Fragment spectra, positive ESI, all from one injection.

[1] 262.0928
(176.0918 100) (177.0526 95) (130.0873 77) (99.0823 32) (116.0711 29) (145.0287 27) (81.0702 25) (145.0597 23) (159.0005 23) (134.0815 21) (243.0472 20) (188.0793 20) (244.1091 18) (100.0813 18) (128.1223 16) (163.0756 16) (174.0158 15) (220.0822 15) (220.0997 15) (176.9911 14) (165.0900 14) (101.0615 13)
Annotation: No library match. No formula scored well. Mass differences fit C2H2O to 220.0822, C3H2O3 to 176.0918. Fragments with one fitting formula: 134.0815 C5H12NO3+, 116.0711 C5H10NO2+. tR 61 s.

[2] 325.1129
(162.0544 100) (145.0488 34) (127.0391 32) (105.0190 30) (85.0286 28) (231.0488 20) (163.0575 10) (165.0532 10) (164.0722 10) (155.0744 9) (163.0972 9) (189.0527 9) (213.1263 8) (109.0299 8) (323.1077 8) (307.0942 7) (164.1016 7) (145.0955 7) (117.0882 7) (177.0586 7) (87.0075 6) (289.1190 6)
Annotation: Best ion formula, uncertain: C12H21O10+. tR 66 s.

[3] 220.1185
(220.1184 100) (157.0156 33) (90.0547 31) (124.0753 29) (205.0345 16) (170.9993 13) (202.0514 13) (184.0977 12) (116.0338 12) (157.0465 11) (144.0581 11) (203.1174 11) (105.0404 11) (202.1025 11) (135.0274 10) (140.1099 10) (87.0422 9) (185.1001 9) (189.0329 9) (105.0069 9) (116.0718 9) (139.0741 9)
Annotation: Best ion formula, uncertain: C9H18NO5+. tR 62 s.

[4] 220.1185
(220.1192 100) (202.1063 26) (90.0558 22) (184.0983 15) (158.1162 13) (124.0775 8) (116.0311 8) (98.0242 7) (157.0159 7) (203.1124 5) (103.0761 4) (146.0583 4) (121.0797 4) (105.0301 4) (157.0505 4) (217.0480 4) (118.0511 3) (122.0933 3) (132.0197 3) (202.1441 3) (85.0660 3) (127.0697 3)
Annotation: Composition C9H18NO5+; not identified further. tR 69 s.

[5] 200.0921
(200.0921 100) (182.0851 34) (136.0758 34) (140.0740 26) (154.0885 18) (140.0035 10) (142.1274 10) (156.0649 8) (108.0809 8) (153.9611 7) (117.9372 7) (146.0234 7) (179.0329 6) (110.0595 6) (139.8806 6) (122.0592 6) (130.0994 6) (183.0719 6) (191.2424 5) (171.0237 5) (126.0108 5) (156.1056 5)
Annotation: Best ion formula, uncertain: C9H14NO4+. tR 64 s.

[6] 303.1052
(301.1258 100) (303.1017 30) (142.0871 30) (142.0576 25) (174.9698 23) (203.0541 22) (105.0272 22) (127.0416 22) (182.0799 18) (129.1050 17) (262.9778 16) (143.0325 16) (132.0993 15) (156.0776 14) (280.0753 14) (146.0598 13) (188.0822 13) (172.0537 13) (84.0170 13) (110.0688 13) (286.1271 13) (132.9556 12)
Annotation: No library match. No formula scored well. tR 63 s.

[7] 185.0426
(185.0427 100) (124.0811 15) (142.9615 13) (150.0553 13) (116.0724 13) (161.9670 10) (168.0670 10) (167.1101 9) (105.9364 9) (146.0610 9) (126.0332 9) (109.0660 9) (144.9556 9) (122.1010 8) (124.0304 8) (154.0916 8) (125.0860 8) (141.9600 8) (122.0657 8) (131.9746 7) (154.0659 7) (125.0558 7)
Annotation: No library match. No formula scored well. tR 64 s.

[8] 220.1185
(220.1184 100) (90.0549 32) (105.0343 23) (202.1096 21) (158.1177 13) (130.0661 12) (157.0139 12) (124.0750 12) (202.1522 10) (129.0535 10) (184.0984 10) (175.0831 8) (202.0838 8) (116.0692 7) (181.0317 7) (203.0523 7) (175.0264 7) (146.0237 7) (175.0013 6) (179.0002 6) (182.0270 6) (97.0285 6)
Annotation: [M+H]+ of C9H17NO5; best candidate, uncertain: pantothenic acid, CC(C)(CO)C(O)C(=O)NCCC(=O)O. tR 63 s.

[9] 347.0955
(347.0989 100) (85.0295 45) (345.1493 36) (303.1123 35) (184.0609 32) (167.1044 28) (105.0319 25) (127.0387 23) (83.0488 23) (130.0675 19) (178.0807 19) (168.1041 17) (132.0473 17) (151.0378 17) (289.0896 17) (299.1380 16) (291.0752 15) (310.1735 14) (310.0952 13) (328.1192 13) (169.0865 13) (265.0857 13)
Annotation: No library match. No formula scored well. Fragments with one fitting formula: 169.0865 C9H13O3+. tR 67 s.

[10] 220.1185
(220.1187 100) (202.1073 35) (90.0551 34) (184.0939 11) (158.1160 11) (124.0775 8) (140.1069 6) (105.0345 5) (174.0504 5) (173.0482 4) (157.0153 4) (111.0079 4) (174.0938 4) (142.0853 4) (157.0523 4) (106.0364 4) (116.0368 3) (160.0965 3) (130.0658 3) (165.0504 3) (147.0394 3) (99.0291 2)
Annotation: [M+H]+ of C9H17NO5; best candidate, uncertain: pantothenic acid, CC(C)(CO)C(O)C(=O)NCCC(=O)O. (p = 0.58). tR 67 s.
Annotated peaks: 220.1187 = precursor; 202.1073 = C9H16NO4+ (H2O lost); 160.0965 = C7H14NO3+ (C2H4O2 lost); 140.1069 = C8H14NO+ (CH4O4 lost); 130.0658 = C9H8N+ (H10O5 lost); 111.0079 = C5H3O3+; 105.0345 = C7H5O+; 90.0551 = C3H8NO2+
Structure candidates for C9H17NO5 [M+H]+, most likely first: 0.58 pantothenic acid, CC(C)(CO)C(O)C(=O)NCCC(=O)O; 0.42 something else

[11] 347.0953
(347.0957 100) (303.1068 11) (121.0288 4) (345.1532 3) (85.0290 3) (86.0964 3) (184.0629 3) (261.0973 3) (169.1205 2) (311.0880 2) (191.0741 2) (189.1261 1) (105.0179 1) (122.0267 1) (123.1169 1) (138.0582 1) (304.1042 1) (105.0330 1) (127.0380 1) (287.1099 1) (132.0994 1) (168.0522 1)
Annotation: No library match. No formula scored well. Fragments with one fitting formula: 123.1169 C9H15+, 105.0179 C3H5O4+, 86.0964 C5H12N+, 85.0290 C4H5O2+. tR 66 s.

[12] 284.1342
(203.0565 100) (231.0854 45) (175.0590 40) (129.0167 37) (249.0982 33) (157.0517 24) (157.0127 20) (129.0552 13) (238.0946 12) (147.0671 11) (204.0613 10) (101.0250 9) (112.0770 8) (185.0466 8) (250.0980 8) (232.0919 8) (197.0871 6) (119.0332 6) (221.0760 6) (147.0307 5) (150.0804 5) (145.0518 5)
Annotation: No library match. No formula scored well. Mass differences fit H2O + NH3 to 249.0982. tR 67 s.

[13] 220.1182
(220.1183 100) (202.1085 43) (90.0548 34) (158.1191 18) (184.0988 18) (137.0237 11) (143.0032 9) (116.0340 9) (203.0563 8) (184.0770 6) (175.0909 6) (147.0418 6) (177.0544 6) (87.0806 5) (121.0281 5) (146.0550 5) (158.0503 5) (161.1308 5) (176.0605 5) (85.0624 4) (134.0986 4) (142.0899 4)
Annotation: [M+H]+ of C9H17NO5; best candidate, uncertain: pantothenic acid, CC(C)(CO)C(O)C(=O)NCCC(=O)O. tR 66 s.

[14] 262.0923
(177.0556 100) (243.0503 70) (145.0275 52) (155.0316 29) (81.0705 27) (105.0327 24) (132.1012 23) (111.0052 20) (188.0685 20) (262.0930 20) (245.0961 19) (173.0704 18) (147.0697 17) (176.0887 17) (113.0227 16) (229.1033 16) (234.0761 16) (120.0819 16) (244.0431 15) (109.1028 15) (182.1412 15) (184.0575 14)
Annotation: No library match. No formula scored well. Fragments with one fitting formula: 81.0705 C6H9+. tR 62 s.

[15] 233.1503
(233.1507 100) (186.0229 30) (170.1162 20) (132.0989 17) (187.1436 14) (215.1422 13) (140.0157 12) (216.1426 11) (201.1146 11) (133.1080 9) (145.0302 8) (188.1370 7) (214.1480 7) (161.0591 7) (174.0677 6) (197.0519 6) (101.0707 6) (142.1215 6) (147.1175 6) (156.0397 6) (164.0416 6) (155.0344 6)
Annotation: Best ion formula, uncertain: C10H21N2O4+. This scan alone may not settle the call. tR 62 s.

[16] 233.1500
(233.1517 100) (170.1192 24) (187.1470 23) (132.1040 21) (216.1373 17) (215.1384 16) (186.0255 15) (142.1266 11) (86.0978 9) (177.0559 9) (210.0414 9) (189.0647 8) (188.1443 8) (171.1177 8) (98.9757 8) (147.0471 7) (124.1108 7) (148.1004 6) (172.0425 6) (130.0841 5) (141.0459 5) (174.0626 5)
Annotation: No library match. No formula scored well. Mass differences fit H2O to 215.1384. tR 63 s.

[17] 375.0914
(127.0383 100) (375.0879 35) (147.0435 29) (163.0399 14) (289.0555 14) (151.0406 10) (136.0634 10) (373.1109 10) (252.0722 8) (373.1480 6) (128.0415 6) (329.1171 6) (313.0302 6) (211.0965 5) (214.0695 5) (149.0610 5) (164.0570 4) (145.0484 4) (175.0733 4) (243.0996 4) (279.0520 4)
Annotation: Best ion formula, uncertain: C13H20NaO11+. This scan alone may not settle the call. (p = 0.54). tR 63 s.
Annotated peaks: 375.0879 = precursor; 289.0555 = C11H13O9+ (C2H7NaO2 lost); 211.0965 = C11H15O4+; 175.0733 = C9H12NaO2+; 163.0399 = C9H7O3+; 147.0435 = C9H7O2+; 127.0383 = C6H7O3+

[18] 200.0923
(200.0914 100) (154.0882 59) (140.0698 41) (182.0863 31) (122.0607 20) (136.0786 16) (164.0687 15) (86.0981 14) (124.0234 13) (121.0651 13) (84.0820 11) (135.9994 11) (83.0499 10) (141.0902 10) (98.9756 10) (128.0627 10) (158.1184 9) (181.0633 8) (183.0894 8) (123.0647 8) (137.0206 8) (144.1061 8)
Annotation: Best ion formula, uncertain: C9H14NO4+. tR 65 s.

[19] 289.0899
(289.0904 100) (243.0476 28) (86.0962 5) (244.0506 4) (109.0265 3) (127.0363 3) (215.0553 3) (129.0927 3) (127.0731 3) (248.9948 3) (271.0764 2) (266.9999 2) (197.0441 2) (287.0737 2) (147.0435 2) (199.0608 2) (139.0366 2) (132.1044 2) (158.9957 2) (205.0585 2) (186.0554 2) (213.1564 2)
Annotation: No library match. No formula scored well. Mass differences fit C2H6O to 243.0476, C6H10O5 to 127.0363, C6H12O6 to 109.0265. Fragments with one fitting formula: 86.0962 C5H12N+. tR 71 s.

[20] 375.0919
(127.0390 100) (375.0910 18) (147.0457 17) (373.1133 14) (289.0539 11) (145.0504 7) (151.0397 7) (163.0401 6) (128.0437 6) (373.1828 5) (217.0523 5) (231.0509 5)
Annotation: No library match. Formula candidates: C14H14F3N4O5+ (79% of fragment height). Fragments with one fitting formula: 127.0390 C6H7O3+. tR 65 s.

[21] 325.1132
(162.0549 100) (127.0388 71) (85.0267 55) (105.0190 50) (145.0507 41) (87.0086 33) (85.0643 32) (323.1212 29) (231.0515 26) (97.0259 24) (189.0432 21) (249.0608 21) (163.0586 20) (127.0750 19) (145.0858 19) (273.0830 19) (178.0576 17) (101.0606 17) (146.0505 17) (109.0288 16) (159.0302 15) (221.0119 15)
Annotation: Best ion formula, uncertain: C12H21O10+. tR 65 s.

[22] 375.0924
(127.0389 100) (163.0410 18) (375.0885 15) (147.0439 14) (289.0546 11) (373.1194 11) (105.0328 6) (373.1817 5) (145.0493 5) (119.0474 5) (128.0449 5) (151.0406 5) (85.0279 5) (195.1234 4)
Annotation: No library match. Formula candidates: C17H16FN4O3S+ (79% of fragment height). Fragments with one fitting formula: 127.0389 C6H7O3+. tR 64 s.

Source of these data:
Species: Citrus sinensis
Acquired on: maXis 4G
Preparation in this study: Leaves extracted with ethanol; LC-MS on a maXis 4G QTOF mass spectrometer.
Extract: ethanol
Material: leaf
Method: maXis 4G LC-MS
Title: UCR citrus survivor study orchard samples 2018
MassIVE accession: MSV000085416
